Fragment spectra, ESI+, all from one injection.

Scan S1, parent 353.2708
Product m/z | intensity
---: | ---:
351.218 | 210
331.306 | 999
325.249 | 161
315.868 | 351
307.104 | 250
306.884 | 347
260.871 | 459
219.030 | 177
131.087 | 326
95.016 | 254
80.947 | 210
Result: Ion formula probably C19H38NaO4+. Another ion of the same compound would help confirm this. Some main peaks are unassigned, so the spectrum may be mixed. RT 432 s.

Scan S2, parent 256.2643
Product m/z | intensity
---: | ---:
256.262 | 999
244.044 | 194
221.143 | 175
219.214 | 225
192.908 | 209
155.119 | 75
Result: Ion formula probably C16H34NO+. RT 427 s.

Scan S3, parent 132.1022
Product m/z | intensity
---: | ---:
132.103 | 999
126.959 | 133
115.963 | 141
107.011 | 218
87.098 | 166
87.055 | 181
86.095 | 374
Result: Ion C6H14NO2+, likely [M+H]+ of C6H13NO2; structure open. RT 465 s.

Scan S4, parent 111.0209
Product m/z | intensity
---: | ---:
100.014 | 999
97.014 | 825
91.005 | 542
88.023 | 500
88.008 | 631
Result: Ion formula probably C2H8O3P+. Some main peaks are unassigned, so the spectrum may be mixed. RT 474 s.

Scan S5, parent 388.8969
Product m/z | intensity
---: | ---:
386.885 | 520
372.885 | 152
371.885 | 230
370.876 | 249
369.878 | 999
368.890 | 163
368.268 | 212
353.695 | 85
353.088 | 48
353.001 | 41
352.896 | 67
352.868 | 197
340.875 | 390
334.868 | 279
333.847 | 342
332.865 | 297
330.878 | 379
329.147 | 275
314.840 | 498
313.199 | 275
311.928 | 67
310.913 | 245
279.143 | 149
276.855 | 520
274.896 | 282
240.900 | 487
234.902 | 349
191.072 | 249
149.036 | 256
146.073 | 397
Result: Neutral losses: HF to 368.890, 3 H2O to 334.868. Formula: undetermined. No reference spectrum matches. RT 339 s.

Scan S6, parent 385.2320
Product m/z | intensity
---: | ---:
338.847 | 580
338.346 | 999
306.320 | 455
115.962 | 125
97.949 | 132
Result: The ion is C22H34NaO4+. Another ion of the same compound would help confirm this. RT 472 s.

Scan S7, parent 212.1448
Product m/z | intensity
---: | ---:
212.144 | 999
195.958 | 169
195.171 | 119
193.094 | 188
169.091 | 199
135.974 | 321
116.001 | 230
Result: Ion formula probably C15H18N+. This scan alone may not settle the call. RT 380 s.

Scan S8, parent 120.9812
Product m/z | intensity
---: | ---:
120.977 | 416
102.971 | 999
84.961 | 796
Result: Likely calcium adduct ion: CaCH5O4+. This scan alone may not settle the call. Estimated probability 0.81. RT 339 s.

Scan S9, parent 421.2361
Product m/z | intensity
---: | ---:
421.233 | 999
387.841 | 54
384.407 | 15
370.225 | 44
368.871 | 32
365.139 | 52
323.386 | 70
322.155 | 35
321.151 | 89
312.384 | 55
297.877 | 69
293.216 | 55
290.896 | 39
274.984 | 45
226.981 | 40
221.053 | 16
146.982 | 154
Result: Likely Tri(butoxyethyl)phosphate, CCCCOCCOP(=O)(OCCOCCCC)OCCOCCCC (C18H39O7P, [M+Na]+). RT 367 s.

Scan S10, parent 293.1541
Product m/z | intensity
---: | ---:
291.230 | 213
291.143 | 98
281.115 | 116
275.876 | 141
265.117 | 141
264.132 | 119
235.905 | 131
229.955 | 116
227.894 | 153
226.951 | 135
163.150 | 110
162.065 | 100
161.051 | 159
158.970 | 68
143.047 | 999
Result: Ion formula probably C18H22NaO2+. Another ion of the same compound would help confirm this. RT 415 s.

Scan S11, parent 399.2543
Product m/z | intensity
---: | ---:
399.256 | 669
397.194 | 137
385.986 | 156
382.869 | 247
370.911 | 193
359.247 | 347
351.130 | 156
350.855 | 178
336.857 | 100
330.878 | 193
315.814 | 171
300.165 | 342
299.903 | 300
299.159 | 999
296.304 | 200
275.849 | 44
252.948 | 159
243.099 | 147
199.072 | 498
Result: Ion formula probably C18H40O7P+. Some main peaks are unassigned, so the spectrum may be mixed. RT 368 s.

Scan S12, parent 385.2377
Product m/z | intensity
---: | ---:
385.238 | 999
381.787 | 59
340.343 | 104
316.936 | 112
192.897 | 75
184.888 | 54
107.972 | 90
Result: The ion is C22H34NaO4+. Another ion of the same compound would help confirm this. RT 476 s.

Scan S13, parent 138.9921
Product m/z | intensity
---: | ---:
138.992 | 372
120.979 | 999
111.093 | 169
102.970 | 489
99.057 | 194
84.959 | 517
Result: Likely calcium adduct ion: CaCH7O5+. Estimated probability 0.79. RT 365 s.

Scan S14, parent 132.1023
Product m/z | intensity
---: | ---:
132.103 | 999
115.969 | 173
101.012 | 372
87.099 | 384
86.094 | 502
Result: The ion is C6H14NO2+. RT 428 s.

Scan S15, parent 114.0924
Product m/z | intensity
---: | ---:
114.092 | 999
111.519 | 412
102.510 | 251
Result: Ion formula probably C6H12NO+. Another ion of the same compound would help confirm this. RT 479 s.

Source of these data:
Source: Homo sapiens
MS platform: maXis
Extract: ethanol-water 1:1
Clinical group: healthy
Method: C18 reverse phase, ESI positive, maXis
Material: facial skin swab
Study: Shiseido skin samples
